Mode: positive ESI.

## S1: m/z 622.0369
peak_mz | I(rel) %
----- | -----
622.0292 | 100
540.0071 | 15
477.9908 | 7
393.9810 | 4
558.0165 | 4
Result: Reads as inorganic or metal-containing ion. A better scan would help confirm this. Confidence 0.76. RT 13.2 min.

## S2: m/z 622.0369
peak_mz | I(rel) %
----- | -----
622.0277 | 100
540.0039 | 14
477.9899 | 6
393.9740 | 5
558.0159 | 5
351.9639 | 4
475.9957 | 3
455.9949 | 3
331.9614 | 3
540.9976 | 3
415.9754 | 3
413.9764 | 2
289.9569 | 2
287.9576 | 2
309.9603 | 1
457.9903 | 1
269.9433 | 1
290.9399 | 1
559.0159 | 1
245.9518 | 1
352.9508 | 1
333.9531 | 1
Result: Reads as inorganic or metal-containing ion. Confidence 0.80. RT 13.3 min.

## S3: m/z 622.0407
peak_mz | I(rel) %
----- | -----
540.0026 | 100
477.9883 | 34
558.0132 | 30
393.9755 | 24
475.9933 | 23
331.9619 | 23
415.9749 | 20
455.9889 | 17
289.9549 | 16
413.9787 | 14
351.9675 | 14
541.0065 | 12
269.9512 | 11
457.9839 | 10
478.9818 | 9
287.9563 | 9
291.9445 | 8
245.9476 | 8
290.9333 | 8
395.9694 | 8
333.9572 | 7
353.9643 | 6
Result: Reads as inorganic or metal-containing ion. A better scan would help confirm this. Confidence 0.78. RT 13.4 min.

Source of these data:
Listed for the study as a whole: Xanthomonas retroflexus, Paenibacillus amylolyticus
Mass spectrometer: microTOF LC
Extract: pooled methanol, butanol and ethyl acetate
Medium: 50% tryptic soy agar
Time: 48 h
Dataset: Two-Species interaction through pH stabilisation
Keywords: Metabolomics, Bacteria
